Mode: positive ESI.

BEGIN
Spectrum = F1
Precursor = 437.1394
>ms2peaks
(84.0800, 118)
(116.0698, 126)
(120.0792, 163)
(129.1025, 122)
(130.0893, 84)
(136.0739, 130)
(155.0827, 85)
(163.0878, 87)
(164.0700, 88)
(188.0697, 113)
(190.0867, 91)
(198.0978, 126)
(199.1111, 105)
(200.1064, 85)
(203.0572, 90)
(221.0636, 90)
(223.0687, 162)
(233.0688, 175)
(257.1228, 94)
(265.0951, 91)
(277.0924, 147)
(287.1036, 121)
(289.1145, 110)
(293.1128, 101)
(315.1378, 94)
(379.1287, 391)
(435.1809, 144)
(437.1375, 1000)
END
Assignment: Fragments with one fitting formula: 129.1025 C6H13N2O+, 116.0698 C5H10NO2+, 84.0800 C5H10N+. Commonly read as 84.0800 (lysine or pipecolate immonium), though other structures fit. No confident formula. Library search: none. Elutes at 159 s.

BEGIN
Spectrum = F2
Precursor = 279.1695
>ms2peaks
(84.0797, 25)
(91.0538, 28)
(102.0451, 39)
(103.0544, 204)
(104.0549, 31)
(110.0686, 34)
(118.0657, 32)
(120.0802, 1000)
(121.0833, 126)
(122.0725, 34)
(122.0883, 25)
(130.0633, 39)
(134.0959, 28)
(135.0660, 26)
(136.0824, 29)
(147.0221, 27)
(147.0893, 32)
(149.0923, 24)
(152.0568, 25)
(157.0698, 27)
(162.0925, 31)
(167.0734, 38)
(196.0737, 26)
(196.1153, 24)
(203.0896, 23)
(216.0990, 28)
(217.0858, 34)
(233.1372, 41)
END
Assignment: Tentatively Phenylalanylisoleucine, CCC(C)C(NC(=O)C(N)Cc1ccccc1)C(=O)O or a related isomer (C15H22N2O3, [M+H]+). This scan alone may not settle the call. Elutes at 163 s.
Chance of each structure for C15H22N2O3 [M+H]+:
  H-Phe-Leu-OH, CC(C)CC(NC(=O)C(N)Cc1ccccc1)C(=O)O (0.12)
  Phenylalanylisoleucine, CCC(C)C(NC(=O)C(N)Cc1ccccc1)C(=O)O (0.03)
  none of these (0.85)
Peak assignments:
  120.0802 = C8H10N+
  103.0544 = C8H7+

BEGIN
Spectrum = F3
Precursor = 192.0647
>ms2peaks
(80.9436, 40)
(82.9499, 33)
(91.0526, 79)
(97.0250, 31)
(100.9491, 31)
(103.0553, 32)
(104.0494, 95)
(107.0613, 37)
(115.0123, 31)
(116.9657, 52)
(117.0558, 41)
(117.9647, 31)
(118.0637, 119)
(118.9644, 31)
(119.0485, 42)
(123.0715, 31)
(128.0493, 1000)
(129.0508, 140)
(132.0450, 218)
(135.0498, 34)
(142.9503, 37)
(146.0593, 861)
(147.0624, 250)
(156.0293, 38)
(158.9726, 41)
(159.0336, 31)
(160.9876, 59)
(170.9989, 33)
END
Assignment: Tentatively (2-oxo-2,3-dihydro-1H-indol-3-yl)acetic acid, O=C(O)CC1C(O)=Nc2ccccc21 (C10H9NO3, [M+H]+). This spectrum alone may not be enough to confirm it. Elutes at 131 s.
Chance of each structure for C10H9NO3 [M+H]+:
  (2-oxo-2,3-dihydro-1H-indol-3-yl)acetic acid, O=C(O)CC1C(O)=Nc2ccccc21 (0.52)
  none of these (0.48)
Peak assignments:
  146.0593 = C9H8NO+
  128.0493 = C9H6N+
  119.0485 = C8H7O+
  118.0637 = C8H8N+
  104.0494 = C7H6N+

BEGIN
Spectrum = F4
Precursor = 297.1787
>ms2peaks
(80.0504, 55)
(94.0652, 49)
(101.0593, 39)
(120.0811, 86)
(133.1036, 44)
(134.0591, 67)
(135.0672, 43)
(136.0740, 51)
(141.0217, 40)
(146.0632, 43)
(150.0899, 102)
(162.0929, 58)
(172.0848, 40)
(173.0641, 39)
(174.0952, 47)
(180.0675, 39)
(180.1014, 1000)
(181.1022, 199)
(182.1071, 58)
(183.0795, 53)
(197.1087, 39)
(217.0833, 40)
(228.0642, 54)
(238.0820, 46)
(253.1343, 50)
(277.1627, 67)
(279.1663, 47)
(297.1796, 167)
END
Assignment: Ranked ion formulas (unconfirmed): C15H25N2O4+, score 0.43. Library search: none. Elutes at 150 s.

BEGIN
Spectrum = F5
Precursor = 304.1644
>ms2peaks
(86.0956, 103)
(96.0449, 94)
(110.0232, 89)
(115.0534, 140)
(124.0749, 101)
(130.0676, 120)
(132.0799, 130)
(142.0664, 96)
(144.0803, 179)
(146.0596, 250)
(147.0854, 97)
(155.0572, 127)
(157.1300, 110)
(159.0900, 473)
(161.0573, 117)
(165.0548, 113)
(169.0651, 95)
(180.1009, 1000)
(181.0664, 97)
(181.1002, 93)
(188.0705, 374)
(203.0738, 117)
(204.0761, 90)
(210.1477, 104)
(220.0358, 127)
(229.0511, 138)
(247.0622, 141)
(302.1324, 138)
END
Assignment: Tentatively Val-trp, CC(C)C(N)C(=O)NC(Cc1c[nH]c2ccccc12)C(=O)O or a related isomer (C16H21N3O3, [M+H]+). Elutes at 142 s.
Chance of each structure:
  Val-trp, CC(C)C(N)C(=O)NC(Cc1c[nH]c2ccccc12)C(=O)O as [M+H]+ (0.14)
  tryptophylvaline, CC(C)C(NC(=O)C(N)Cc1c[nH]c2ccccc12)C(=O)O as [M+H]+ (0.14)
  3-(1H-indol-3-yl)-2-(pent-4-enoylamino)propanoic acid, C=CCCC(=O)NC(Cc1c[nH]c2ccccc12)C(=O)O as [M+NH4]+ (0.05)
  none of these (0.67)
Peak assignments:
  210.1477 = C12H20NO2+
  204.0761 = C10H10N3O2+
  188.0705 = C11H10NO2+
  181.1002 = C14H13+
  180.1009 = C10H14NO2+
  169.0651 = C12H9O+
  165.0548 = C9H9O3+
  161.0573 = C8H7N3O+•
  155.0572 = C7H9NO3+•
  146.0596 = C9H8NO+
  144.0803 = C10H10N+
  132.0799 = C9H10N+
  124.0749 = C7H10NO+
  115.0534 = C9H7+
  110.0232 = C5H4NO2+
  96.0449 = C5H6NO+
  86.0956 = C5H12N+

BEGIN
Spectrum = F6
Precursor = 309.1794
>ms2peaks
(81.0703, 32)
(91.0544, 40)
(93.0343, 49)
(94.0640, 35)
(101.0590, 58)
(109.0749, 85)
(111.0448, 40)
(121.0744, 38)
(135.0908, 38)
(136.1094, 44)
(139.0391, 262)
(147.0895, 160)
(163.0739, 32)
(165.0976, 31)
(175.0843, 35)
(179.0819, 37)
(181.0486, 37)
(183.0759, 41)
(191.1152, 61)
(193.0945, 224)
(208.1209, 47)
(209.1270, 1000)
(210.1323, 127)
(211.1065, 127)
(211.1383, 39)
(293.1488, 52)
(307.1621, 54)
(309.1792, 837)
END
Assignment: Fragments with one fitting formula: 139.0391 C7H7O3+, 109.0749 C6H9N2+. Ranked ion formulas (unconfirmed): C16H25N2O4+, score 0.18. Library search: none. Elutes at 155 s.

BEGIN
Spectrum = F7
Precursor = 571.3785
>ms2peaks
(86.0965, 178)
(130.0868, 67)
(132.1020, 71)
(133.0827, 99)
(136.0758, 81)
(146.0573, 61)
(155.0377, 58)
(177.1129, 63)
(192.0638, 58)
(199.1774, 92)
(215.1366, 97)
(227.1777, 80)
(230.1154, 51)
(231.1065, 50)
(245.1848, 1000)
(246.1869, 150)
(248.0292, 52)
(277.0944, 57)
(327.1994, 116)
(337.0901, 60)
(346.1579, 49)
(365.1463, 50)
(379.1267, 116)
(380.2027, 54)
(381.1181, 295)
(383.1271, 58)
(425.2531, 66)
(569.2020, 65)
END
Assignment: Fragments with one fitting formula: 136.0758 C8H10NO+, 132.1020 C6H14NO2+, 86.0965 C5H12N+. Commonly read as 86.0965 (leucine or isoleucine immonium), though other structures fit. No confident formula. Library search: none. Elutes at 147 s.

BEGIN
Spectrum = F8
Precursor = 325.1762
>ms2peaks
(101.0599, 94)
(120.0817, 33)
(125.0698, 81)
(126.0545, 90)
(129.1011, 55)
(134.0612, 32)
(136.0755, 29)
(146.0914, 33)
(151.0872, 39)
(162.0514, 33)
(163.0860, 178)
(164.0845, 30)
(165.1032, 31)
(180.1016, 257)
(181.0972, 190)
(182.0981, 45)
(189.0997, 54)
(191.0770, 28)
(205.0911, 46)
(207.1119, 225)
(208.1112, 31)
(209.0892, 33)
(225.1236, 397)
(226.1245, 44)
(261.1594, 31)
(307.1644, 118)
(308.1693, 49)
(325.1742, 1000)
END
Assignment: Mass differences fit H2O to 307.1644. Fragments with one fitting formula: 136.0755 C8H10NO+, 126.0545 C6H8NO2+, 101.0599 C5H9O2+. Ranked ion formulas (unconfirmed): C16H25N2O5+, score 0.20. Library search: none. Elutes at 164 s.

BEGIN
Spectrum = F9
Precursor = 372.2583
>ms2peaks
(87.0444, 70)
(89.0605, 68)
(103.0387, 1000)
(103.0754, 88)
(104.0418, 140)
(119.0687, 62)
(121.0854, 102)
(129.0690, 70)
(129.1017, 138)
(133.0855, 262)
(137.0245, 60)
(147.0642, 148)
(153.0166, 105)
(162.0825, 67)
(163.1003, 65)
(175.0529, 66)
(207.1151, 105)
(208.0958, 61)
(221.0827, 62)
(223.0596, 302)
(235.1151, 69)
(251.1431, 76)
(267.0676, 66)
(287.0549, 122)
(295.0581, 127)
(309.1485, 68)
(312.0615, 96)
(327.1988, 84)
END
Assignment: Fragments with one fitting formula: 133.0855 C6H13O3+, 129.1017 C6H13N2O+, 129.0690 C10H9+, 121.0854 C5H13O3+, 103.0754 C5H11O2+, 103.0387 C4H7O3+, 87.0444 C4H7O2+. Commonly read as 133.0855 (polyethylene glycol unit), though other structures fit. No confident formula. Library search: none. Elutes at 129 s.

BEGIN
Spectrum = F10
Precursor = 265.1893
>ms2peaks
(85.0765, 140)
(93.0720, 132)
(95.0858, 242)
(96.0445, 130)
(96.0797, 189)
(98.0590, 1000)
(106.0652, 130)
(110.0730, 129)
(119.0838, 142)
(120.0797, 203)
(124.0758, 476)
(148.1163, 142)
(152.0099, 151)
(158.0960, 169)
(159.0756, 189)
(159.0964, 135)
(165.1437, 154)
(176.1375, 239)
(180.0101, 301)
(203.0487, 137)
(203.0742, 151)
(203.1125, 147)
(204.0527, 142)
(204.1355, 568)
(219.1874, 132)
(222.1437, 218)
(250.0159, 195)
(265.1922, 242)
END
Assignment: Fragments with one fitting formula: 124.0758 C7H10NO+, 120.0797 C8H10N+, 106.0652 C7H8N+, 96.0797 C6H10N+, 96.0445 C5H6NO+, 95.0858 C7H11+, 85.0765 C4H9N2+. Commonly read as 120.0797 (phenylalanine immonium), though other structures fit. No confident formula. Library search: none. Elutes at 169 s.

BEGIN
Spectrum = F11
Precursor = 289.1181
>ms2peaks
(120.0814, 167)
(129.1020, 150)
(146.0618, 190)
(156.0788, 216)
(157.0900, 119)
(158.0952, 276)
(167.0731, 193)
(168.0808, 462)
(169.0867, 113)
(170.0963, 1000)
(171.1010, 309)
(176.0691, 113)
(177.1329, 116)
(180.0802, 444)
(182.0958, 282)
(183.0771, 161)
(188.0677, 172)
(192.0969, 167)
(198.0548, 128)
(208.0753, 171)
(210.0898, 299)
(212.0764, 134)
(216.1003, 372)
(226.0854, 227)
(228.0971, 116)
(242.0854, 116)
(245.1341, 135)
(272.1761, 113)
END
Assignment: Likely formula C15H16N2O4 ([M+H]+, ion C15H17N2O4+). This scan alone may not settle the call. Elutes at 137 s.
Chance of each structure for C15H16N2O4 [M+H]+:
  O=C(O)CCC1NC(C(=O)O)Cc2c1[nH]c1ccccc21 (0.44)
  O=C(O)CCC1(C(=O)O)NCCc2c1[nH]c1ccccc21 (0.08)
  none of these (0.48)
Peak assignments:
  226.0854 = C14H12NO2+
  216.1003 = C13H14NO2+
  210.0898 = C14H12NO+
  208.0753 = C14H10NO+
  198.0548 = C12H8NO2+
  182.0958 = C13H12N+
  180.0802 = C13H10N+
  176.0691 = C10H10NO2+
  170.0963 = C12H12N+
  168.0808 = C12H10N+
  167.0731 = C12H9N+•
  158.0952 = C11H12N+

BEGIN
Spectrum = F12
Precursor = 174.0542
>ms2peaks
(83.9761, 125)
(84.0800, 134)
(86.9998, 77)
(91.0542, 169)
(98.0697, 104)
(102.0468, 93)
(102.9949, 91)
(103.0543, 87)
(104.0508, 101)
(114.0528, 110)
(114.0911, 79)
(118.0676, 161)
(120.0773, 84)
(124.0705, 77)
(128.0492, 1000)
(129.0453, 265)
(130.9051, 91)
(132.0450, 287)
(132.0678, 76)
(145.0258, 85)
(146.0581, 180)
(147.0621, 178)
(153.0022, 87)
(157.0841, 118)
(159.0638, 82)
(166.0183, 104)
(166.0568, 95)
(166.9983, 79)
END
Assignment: Likely formula C10H7NO2 ([M+H]+, ion C10H8NO2+). Elutes at 139 s.

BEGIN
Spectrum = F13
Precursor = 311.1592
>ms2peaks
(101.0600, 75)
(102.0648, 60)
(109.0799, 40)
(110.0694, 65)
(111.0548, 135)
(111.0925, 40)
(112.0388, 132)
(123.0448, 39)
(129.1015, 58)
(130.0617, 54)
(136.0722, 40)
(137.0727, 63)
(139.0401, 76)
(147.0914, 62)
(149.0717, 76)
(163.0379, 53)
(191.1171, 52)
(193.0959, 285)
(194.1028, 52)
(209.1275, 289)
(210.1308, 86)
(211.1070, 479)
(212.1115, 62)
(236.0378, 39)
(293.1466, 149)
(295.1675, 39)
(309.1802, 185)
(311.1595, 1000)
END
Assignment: Ranked ion formulas (unconfirmed): C15H23N2O5+, score 0.87. If right, neutral C15H22N2O5, [M+H]+. If C15H23N2O5+: peaks explained: 211.1070 C10H15N2O3+, 209.1275 C11H17N2O2+, 193.0959 C10H13N2O2+, 191.1171 C11H15N2O+, 163.0379 C9H7O3+, 147.0914 C9H11N2+, 129.1015 C6H13N2O+, 112.0388 C5H6NO2+, 111.0548 C5H7N2O+, 101.0600 C5H9O2+. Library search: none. Elutes at 138 s.

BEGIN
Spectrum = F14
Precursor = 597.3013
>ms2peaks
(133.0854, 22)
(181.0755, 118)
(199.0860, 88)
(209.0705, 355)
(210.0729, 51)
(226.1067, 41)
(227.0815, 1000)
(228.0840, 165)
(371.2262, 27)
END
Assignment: Ranked ion formulas (unconfirmed): C29H45N2O11+, score 0.09. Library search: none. Elutes at 168 s.

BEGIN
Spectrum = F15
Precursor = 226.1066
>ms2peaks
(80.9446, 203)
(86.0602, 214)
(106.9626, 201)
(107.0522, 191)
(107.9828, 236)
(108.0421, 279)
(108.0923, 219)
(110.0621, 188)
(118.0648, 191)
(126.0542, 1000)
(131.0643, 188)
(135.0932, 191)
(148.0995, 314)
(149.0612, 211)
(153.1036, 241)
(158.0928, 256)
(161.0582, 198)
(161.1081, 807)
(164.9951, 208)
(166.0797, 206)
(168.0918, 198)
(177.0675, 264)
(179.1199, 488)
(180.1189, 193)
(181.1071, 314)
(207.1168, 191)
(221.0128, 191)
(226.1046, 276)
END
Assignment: Ion formula probably C11H16NO4+. Much of the strong signal is not assigned to this ion. Elutes at 128 s.

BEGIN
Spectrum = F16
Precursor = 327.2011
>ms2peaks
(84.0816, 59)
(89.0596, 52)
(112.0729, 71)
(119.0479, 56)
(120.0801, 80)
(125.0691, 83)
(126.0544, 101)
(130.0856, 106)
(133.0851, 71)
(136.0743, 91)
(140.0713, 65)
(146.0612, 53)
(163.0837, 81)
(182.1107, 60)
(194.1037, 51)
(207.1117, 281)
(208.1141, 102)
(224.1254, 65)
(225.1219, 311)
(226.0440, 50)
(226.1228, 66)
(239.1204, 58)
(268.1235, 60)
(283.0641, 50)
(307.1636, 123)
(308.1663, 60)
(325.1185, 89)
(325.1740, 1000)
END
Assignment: Ion formula probably C14H31O8+. This ion alone may not settle the call. Much of the strong signal is not assigned to this ion. Elutes at 157 s.

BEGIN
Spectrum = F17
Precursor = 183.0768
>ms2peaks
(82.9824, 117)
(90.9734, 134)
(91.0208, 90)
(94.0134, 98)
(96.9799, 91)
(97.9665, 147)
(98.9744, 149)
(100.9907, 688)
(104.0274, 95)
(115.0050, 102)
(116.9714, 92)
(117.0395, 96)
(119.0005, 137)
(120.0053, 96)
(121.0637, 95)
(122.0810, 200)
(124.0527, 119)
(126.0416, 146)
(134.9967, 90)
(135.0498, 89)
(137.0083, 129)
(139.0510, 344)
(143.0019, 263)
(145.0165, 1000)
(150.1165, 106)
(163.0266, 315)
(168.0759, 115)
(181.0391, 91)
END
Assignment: No confident formula. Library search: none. Elutes at 129 s.

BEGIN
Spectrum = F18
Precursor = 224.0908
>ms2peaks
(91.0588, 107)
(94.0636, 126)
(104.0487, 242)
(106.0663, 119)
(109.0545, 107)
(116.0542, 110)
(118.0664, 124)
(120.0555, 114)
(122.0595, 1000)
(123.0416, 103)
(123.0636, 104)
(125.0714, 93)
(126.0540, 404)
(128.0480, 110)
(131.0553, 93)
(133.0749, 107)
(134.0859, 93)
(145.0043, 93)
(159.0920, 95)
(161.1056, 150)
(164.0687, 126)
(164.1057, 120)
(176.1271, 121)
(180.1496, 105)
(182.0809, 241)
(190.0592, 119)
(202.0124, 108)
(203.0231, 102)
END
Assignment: Likely formula C11H13NO4 ([M+H]+, ion C11H14NO4+). Elutes at 141 s.
Peak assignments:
  182.0809 = C9H12NO3+
  128.0480 = C9H6N+
  126.0540 = C6H8NO2+
  122.0595 = C7H8NO+
  120.0555 = C8H8O+•
  104.0487 = C7H6N+

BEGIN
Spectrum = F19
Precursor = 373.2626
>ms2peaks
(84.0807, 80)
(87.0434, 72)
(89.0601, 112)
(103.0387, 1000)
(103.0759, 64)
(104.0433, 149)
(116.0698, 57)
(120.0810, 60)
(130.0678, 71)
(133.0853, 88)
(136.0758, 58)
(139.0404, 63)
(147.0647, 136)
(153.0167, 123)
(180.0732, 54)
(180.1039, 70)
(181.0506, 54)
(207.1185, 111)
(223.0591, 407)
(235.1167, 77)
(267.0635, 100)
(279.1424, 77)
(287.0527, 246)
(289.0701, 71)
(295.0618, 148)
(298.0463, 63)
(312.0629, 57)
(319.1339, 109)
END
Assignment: Fragments with one fitting formula: 147.0647 C6H11O4+, 136.0758 C8H10NO+, 133.0853 C6H13O3+, 120.0810 C8H10N+, 116.0698 C5H10NO2+, 103.0387 C4H7O3+, 89.0601 C4H9O2+, 87.0434 C4H7O2+, 84.0807 C5H10N+. No confident formula. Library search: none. Elutes at 136 s.

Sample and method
Sample origin: Homo sapiens
Instrument: maXis (Bruker Daltonics maXis series)
Study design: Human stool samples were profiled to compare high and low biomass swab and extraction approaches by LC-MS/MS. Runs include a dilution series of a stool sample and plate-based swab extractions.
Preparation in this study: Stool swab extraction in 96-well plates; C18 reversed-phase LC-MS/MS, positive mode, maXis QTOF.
Dose: dilution factor 2
Material: human stool
Dataset: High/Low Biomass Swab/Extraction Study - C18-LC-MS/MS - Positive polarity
